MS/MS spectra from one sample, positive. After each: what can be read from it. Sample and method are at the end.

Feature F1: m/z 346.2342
[70.0654, 5%](C4H8N+) [74.0603, 28%](C3H8NO+) [84.0808, 5%](C5H10N+) [86.0965, 100%](C5H12N+) [132.1019, 7%](C6H14NO2+)
[133.0919, 4%] [142.1227, 19%](C8H16NO+) [152.1072, 6%](C9H14NO+) [180.1014, 7%](C10H14NO2+) [187.1445, 44%](C9H19N2O2+)
[206.0815, 5%] [215.1395, 35%](C10H19N2O3+) [233.1497, 31%](C10H21N2O4+) [281.0822, 3%]
Assignment: Tentatively Thr-Leu-Ile, CCC(C)C(NC(=O)C(CC(C)C)NC(=O)C(N)C(C)O)C(=O)O or a related isomer (C16H31N3O5, [M+H]+). Likely class: Polypeptides. Estimated probability 0.52. It comes off at 2.8 min.
Structure candidates for C16H31N3O5 [M+H]+, most likely first: Thr-Ile-Ile, CCC(C)C(NC(=O)C(NC(=O)C(N)C(C)O)C(C)CC)C(=O)O (0.13); Thr-Ile-Leu, CCC(C)C(NC(=O)C(N)C(C)O)C(=O)NC(CC(C)C)C(=O)O (0.07); Thr-Leu-Ile, CCC(C)C(NC(=O)C(CC(C)C)NC(=O)C(N)C(C)O)C(=O)O (0.05); not listed (0.75)

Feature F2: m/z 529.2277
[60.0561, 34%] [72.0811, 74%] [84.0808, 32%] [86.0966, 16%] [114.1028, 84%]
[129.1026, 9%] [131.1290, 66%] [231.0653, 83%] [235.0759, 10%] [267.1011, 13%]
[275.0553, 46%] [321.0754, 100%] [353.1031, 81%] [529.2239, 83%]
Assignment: Fragments with one fitting formula: 131.1290 C5H15N4+, 129.1026 C6H13N2O+, 114.1028 C5H12N3+, 86.0966 C5H12N+, 84.0808 C5H10N+, 72.0811 C4H10N+. Commonly read as 86.0966 (leucine or isoleucine immonium), 84.0808 (lysine or pipecolate immonium), though other structures fit. It comes off at 2.8 min.

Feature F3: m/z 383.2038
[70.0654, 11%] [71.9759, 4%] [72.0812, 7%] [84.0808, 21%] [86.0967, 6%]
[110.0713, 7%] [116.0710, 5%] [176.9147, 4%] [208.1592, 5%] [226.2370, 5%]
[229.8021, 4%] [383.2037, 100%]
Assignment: Fragments with one fitting formula: 116.0710 C5H10NO2+, 110.0713 C5H8N3+, 86.0967 C5H12N+, 84.0808 C5H10N+, 72.0812 C4H10N+, 70.0654 C4H8N+. Commonly read as 110.0713 (histidine immonium), 86.0967 (leucine or isoleucine immonium), 84.0808 (lysine or pipecolate immonium), though other structures fit. It comes off at 2.8 min.

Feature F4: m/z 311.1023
[84.0811, 4%] [86.0967, 2%] [109.0761, 10%](C6H9N2+) [126.1026, 4%] [231.0927, 5%](C16H11N2+ (CH4O4 lost))
[248.1632, 2%] [249.1013, 13%](C16H13N2O+ (CH2O3 lost)) [250.1062, 2%] [265.0970, 3%](C16H13N2O2+ (CH2O2 lost)) [267.1134, 3%](C16H15N2O2+ (CO2 lost))
[275.0814, 9%](C17H11N2O2+ (2 H2O lost)) [292.2014, 9%] [293.0908, 2%](C17H13N2O3+ (H2O lost)) [311.1022, 100%](C17H15N2O4+ (precursor))
Assignment: Tentative composition C17H15N2O4+. Estimated probability 0.73. It comes off at 2.8 min.

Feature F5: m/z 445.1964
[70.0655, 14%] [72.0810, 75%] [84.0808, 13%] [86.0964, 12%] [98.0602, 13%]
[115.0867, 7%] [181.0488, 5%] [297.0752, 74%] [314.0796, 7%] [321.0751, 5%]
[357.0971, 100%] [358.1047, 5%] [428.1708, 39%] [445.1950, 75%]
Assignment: Neutral losses: NH3 to 428.1708. Candidate ion formulas, none certain: C23H29N2O7+ 0.88. Assuming C23H29N2O7+: fragments: 428.1708 C23H26NO7+, 357.0971 C19H17O7+, 297.0752 C17H13O5+, 181.0488 C9H9O4+, 115.0867 C5H11N2O+, 98.0602 C5H8NO+, 86.0964 C5H12N+, 84.0808 C5H10N+, 72.0810 C4H10N+, 70.0655 C4H8N+. It comes off at 2.8 min.

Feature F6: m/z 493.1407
[70.0655, 6%](C4H8N+) [72.0810, 7%](C4H10N+) [84.0809, 7%](C5H10N+) [86.0965, 17%](C5H12N+) [99.0552, 6%](C4H7N2O+)
[107.0494, 33%](C7H7O+) [132.0477, 13%](C5H10NOS+) [142.0861, 14%](C7H12NO2+) [159.0584, 30%](C6H11N2OS+) [175.0536, 6%]
[183.0426, 7%] [184.0969, 16%](C9H14NO3+) [261.1269, 38%] [395.1634, 100%](C19H27N2O5S+ (H3PO4 lost))
Assignment: Ion C19H30N2O9PS+, likely [M+H]+ of C19H29N2O9PS; structure open. Likely class: Carboxylic acids and derivatives. Estimated probability 0.89. It comes off at 2.8 min.
Structure candidates for C19H29N2O9PS [M+H]+, most likely first: CC(C)(COP(=O)(O)O)C(O)C(=O)NCCC(=O)NCCSC(=O)Cc1ccc(O)cc1 (in silico) (0.19); not listed (0.81)

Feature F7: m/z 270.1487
[55.0548, 9%](C4H7+) [70.0653, 2%](C4H8N+) [82.0652, 2%](C5H8N+) [83.0489, 3%](C5H7O+) [84.0809, 4%](C5H10N+)
[86.0967, 3%](C5H12N+) [101.0597, 12%](C5H9O2+) [110.0713, 3%] [170.0963, 52%](C12H12N+) [193.0303, 2%]
[220.1706, 15%] [240.1790, 2%] [252.1955, 34%] [270.1490, 100%](C17H20NO2+ (precursor))
Assignment: Tentative composition C17H20NO2+. Estimated probability 0.82. It comes off at 2.9 min.
Structure candidates for C17H20NO2 [M]+, most likely first: O=C(O)CCCC[n+]1ccc(Cc2ccccc2)cc1 (in silico) (0.08); O=C(O)CCCC[n+]1cccc(Cc2ccccc2)c1 (in silico) (0.07); not listed (0.85)

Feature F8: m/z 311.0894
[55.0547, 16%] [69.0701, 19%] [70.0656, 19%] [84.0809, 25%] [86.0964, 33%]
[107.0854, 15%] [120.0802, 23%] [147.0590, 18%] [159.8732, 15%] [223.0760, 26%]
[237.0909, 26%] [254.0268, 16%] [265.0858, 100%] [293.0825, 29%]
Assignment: Fragments with one fitting formula: 120.0802 C8H10N+, 107.0854 C8H11+, 86.0964 C5H12N+, 84.0809 C5H10N+, 70.0656 C4H8N+, 69.0701 C5H9+, 55.0547 C4H7+. Commonly read as 120.0802 (phenylalanine immonium), 86.0964 (leucine or isoleucine immonium), 84.0809 (lysine or pipecolate immonium), though other structures fit. It comes off at 2.9 min.

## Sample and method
Species: Mus musculus
Mass spectrometer: Q Exactive
Social defeat: SD
Treatment: heat-killed Mycobacterium vaccae immunization (vs vehicle)
Material: feces
Strain: C57BL/6N
Time: day 62
Method: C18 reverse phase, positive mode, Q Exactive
Setting: normal light:dark cycle
Latitude and longitude as deposited: 40.10 N, 107.25 W
Title: ONR Primary - Stool
